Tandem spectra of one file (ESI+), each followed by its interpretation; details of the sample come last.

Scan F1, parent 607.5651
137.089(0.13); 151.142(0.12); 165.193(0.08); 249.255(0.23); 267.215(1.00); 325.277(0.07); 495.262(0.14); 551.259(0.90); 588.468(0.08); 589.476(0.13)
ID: Tentative composition C39H75O4+. This scan alone may not settle the call. Much of the strong signal is not assigned to this ion. Retention 25.0 min.

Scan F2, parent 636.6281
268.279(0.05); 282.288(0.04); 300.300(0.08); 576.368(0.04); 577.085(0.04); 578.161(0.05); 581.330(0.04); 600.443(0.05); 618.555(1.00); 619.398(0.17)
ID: Tentative composition C41H82NO3+. Much of the strong signal is not assigned to this ion. Retention 25.0 min.

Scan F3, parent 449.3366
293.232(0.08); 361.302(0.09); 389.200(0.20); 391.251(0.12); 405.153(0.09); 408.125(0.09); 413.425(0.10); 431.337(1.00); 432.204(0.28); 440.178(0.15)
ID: Tentative composition C26H45N2O4+. This scan alone may not settle the call. Much of the strong signal is not assigned to this ion. Retention 25.1 min.

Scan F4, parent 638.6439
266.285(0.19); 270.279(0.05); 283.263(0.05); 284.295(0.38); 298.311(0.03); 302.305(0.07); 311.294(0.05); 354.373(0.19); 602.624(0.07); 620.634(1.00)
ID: Probably Cer 41:0;O2, C41H83NO3, as [M+H]+. Retention 25.2 min.
Peaks: 266.285 C18H36N+; 270.279 C17H36NO+; 283.263 C18H35O2+; 284.295 C18H38NO+; 302.305 C18H40NO2+; 311.294 C20H39O2+; 354.373 C23H48NO+; 602.624 C41H80NO+ (2 H2O lost); 620.634 C41H82NO2+ (H2O lost)

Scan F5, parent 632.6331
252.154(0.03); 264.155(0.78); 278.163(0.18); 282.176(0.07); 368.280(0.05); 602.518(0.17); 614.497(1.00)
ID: Tentative composition C42H82NO2+. This scan alone may not settle the call. Much of the strong signal is not assigned to this ion. Retention 25.2 min.

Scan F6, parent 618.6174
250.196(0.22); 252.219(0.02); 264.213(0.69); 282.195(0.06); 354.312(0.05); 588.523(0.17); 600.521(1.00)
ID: Composition C41H80NO2+; not identified further. This scan alone may not settle the call. Much of the strong signal is not assigned to this ion. Retention 25.0 min.

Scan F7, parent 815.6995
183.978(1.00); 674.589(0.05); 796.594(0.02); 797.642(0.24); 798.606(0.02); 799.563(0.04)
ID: Tentative composition C47H96N2O6P+. Retention 25.0 min.

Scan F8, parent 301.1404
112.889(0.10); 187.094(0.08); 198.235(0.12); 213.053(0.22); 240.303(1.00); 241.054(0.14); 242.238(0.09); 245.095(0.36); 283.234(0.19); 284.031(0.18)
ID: Composition C16H22NaO4+; not identified further. This ion alone may not settle the call. Much of the strong signal is not assigned to this ion. Retention 25.0 min.

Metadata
Species: Homo sapiens
Mass spectrometer: LTQ Velos ETD
Study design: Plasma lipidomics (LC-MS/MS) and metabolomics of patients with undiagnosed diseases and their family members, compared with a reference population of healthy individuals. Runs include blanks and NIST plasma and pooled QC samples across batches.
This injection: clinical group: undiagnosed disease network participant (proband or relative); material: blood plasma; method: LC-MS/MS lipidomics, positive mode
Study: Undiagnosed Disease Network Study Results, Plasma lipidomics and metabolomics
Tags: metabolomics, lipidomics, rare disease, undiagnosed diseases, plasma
